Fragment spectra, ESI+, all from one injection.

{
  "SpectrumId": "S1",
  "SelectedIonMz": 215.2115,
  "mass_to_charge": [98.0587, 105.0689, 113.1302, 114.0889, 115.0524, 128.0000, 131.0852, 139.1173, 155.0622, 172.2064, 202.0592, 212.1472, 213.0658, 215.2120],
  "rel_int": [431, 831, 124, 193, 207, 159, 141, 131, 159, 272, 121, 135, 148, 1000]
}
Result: Neutral losses: HNCO to 172.2064. By mass alone: 172.2064 C11H26N+, 113.1302 C8H17+. Tentative formulas, best first: C12H27N2O+ (score 0.16, explains 40%). tR 9.4 min.

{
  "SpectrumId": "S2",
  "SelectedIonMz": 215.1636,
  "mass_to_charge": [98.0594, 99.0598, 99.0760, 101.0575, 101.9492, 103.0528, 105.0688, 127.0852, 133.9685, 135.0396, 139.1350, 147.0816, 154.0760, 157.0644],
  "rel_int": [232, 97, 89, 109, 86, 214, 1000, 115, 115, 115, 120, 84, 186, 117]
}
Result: Unknown. tR 9.5 min.

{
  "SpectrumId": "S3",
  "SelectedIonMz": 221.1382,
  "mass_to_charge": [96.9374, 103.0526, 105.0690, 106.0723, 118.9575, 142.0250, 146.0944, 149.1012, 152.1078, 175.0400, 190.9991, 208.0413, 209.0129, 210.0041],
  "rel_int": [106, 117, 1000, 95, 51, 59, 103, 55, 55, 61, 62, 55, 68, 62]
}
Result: By mass alone: 152.1078 C9H14NO+. Tentative formulas, best first: C10H21O5+ (score 0.13, explains 36%). tR 9.5 min.

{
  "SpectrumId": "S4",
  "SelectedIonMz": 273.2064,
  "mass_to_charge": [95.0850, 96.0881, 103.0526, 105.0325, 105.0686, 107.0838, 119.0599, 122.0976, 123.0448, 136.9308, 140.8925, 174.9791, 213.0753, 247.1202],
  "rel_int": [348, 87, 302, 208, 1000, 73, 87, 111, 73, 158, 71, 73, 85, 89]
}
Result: Tentative formulas, best first: C15H29O4+ (score 0.36, explains 51%). tR 9.6 min.

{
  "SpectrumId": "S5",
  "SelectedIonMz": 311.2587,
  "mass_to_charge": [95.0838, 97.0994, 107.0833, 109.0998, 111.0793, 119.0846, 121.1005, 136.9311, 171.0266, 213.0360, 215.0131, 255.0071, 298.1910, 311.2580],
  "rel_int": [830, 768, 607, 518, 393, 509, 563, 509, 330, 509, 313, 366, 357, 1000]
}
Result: Tentative composition C19H35O3+. This scan alone may not settle the call. Much of the strong signal is not assigned to this ion. tR 9.7 min.

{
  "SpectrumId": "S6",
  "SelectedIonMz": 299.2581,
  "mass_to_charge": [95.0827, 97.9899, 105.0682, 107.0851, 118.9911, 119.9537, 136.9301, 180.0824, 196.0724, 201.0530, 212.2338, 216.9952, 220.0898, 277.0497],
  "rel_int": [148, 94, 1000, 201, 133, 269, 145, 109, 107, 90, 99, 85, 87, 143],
  "ann": ["", "", "C8H9+ (C10H26O3 lost)", "C8H11+ (C10H24O3 lost)", "", "", "", "", "", "", "", "", "", ""]
}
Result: Tentative composition C18H35O3+. This scan alone may not settle the call. tR 9.7 min.

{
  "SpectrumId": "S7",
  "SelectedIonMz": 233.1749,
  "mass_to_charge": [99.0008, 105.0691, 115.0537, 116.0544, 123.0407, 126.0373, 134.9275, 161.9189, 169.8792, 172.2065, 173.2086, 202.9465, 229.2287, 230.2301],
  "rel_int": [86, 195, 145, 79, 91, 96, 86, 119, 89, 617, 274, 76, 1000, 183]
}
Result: No annotation. tR 9.7 min.

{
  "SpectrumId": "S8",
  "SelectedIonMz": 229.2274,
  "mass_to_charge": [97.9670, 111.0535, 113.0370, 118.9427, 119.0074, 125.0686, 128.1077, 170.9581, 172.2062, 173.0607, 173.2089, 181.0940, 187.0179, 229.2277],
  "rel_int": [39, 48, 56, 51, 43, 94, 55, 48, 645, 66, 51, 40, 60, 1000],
  "ann": ["", "", "", "", "", "", "C7H14NO+ (C6H15N lost)", "", "C11H26N+ (C2H3NO lost)", "", "", "", "", "C13H29N2O+ precursor"]
}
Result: Ion C13H29N2O+, likely [M+H]+ of C13H28N2O; structure open. This scan alone may not settle the call. tR 9.8 min.
Candidates for C13H28N2O [M+H]+, with the chance of each: 2-amino-N-undecylacetamide, CCCCCCCCCCCNC(=O)CN (0.39); something else (0.61)

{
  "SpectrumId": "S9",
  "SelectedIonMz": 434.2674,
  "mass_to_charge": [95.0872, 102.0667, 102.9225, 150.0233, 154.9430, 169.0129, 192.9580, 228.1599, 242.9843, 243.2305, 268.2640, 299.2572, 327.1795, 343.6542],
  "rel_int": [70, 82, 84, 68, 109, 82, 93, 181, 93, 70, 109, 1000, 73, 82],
  "ann": ["", "", "", "", "", "", "", "C12H22NO3+", "", "C15H31O2+ (C6H10NO4P lost)", "C17H34NO+ (C4H7O5P lost)", "C18H35O3+ (C3H6NO3P lost)", "", ""]
}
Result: Tentative composition C21H41NO6P+. Another ion of the same compound would help confirm this. tR 9.9 min.

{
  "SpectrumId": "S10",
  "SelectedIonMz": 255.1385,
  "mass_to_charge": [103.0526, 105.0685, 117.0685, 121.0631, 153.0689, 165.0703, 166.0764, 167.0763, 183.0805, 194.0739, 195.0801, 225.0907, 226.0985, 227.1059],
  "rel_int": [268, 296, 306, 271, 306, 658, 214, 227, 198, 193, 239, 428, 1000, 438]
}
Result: Reads as calcium adduct ion (CaC16H23+). tR 10.1 min.

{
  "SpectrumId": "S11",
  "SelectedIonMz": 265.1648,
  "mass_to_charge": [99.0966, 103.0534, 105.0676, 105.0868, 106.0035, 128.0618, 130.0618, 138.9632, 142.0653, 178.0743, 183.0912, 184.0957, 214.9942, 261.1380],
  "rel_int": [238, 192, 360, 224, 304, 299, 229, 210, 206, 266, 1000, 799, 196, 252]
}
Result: Tentative formulas, best first: C13H21N4O2+ (score 0.18, explains 73%). tR 10.3 min.

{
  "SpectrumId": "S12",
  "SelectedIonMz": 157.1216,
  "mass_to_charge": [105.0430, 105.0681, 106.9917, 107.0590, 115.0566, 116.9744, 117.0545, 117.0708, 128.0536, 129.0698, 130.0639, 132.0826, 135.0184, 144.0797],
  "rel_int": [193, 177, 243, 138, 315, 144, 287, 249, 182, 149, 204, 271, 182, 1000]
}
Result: Tentative composition C9H17O2+. Much of the strong signal is not assigned to this ion. tR 10.3 min.

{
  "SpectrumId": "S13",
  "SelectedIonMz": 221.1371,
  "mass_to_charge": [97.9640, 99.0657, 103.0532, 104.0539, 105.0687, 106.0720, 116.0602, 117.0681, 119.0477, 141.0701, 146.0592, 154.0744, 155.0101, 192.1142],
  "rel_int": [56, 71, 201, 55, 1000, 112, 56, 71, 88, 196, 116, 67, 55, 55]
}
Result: Tentative formulas, best first: C10H21O5+ (score 0.20, explains 37%). tR 10.4 min.

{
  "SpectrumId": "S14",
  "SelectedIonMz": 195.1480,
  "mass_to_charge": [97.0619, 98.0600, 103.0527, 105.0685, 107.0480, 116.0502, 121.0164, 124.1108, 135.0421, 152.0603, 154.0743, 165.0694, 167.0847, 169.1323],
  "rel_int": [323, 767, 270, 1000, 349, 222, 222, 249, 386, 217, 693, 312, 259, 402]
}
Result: Unassigned. tR 10.4 min.

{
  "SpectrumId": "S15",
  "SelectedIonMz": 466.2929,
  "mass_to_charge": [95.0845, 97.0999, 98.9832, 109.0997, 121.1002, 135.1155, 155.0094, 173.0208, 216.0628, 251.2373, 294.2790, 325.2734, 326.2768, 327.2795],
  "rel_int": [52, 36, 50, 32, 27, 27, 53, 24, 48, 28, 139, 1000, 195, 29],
  "ann": ["C7H11+", "", "H4O4P+", "", "", "", "C3H8O5P+", "", "", "", "C19H36NO+ (C3H9O6P lost)", "C20H37O3+ (C2H8NO4P lost)", "", ""]
}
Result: A weak lead: LPE 17:1, C22H44NO7P, [M+H]+. tR 10.4 min.

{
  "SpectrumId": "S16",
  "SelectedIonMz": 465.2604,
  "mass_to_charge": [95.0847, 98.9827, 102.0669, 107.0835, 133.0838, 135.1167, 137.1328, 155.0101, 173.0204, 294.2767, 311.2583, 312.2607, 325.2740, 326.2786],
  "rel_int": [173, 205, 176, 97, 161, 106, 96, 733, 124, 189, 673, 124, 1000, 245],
  "ann": ["C7H11+", "H4O4P+", "", "C8H11+", "C6H13O3+", "C10H15+", "C10H17+", "", "", "", "C19H35O3+ (C3H7O5P lost)", "", "C20H37O3+ (C2H5O5P lost)", ""]
}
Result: Tentative composition C22H42O8P+. tR 10.5 min.

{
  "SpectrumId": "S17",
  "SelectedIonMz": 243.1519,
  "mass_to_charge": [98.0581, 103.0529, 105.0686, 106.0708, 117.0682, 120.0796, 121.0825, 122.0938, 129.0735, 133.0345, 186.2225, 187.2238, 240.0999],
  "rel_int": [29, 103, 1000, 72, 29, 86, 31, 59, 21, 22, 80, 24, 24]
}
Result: Tentative formulas, best first: C12H23N2OS+ (score 0.19, explains 62%). tR 10.6 min.

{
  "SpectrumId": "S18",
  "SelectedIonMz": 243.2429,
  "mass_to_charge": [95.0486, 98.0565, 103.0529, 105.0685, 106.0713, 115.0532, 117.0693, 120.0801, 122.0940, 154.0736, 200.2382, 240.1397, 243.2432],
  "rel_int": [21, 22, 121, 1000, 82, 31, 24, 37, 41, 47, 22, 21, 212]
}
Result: Tentative formulas, best first: C14H31N2O+ (score 0.33, explains 61%). tR 10.7 min.

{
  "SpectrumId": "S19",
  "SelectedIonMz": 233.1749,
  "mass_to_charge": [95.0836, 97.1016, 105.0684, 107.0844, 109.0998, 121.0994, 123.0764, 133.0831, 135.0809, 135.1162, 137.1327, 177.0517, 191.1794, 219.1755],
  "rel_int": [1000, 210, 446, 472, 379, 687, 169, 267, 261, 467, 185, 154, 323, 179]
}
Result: By mass alone: 97.1016 C7H13+. Tentative formulas, best first: C12H25O4+ (score 0.25, explains 60%). tR 10.8 min.

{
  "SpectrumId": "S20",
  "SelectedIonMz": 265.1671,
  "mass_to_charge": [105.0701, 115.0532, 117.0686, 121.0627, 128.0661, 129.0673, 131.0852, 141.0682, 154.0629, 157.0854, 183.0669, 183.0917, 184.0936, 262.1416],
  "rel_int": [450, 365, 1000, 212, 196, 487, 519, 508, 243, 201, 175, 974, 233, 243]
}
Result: Tentative composition C18H21N2+. tR 11.0 min.

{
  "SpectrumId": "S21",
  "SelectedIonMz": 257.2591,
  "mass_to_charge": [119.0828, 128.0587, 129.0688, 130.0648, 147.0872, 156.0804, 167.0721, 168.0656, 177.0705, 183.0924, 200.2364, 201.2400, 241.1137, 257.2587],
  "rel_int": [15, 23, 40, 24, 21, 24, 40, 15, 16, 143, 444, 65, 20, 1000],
  "ann": ["", "", "", "", "", "", "", "", "", "", "C13H30N+ (C2H3NO lost)", "", "", "C15H33N2O+ precursor"]
}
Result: Ion C15H33N2O+, likely [M+H]+ of C15H32N2O; structure open. This scan alone may not settle the call. tR 11.1 min.

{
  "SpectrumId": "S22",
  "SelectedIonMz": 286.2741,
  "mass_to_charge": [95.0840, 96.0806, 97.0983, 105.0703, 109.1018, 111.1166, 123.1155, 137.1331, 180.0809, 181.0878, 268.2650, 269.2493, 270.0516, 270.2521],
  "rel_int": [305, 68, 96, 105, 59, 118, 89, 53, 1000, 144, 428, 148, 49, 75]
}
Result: Tentative composition C17H36NO2+. Much of the strong signal is not assigned to this ion. tR 11.2 min.

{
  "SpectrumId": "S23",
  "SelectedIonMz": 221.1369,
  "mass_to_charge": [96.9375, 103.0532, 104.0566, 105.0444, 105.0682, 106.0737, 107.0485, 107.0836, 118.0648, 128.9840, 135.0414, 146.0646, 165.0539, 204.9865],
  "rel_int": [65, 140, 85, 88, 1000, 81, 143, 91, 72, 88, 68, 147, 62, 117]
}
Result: Tentative formulas, best first: C10H21O5+ (score 0.14, explains 32%). tR 11.4 min.

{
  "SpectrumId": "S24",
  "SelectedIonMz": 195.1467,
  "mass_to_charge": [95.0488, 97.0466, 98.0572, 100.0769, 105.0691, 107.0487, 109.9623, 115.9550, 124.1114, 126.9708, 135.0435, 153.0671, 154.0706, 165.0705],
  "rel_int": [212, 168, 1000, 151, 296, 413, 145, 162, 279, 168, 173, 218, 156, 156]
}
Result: By mass alone: 100.0769 C5H10NO+. tR 12.3 min.

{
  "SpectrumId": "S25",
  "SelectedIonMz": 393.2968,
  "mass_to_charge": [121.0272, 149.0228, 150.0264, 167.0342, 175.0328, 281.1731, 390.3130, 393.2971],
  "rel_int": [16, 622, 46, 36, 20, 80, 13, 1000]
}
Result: Ion C22H42NaO4+, likely [M+Na]+ of C22H42O4; structure open. tR 14.5 min.

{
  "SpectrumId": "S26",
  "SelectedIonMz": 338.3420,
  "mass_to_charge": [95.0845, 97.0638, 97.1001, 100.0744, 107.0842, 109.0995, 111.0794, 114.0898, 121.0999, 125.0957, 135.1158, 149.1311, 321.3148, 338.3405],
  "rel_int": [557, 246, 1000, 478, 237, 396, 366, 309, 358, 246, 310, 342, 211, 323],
  "ann": ["C7H11+", "C6H9O+", "C7H13+", "C5H10NO+", "C8H11+", "C8H13+", "C7H11O+", "C6H12NO+", "C9H13+", "C8H13O+", "C10H15+", "C11H17+ (C11H27NO lost)", "C22H41O+ (NH3 lost)", "C22H44NO+ precursor"]
}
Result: Ion C22H44NO+, likely [M+H]+ of C22H43NO; structure open. Class: Fatty Acyls. tR 14.6 min.

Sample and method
Organism: Photorhabdus or Xenorhabdus
Acquired on: impact
Preparation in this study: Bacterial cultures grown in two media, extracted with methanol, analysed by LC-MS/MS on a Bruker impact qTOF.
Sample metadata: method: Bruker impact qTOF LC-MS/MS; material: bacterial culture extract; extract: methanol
Dataset: PhotoXeno Thai screen
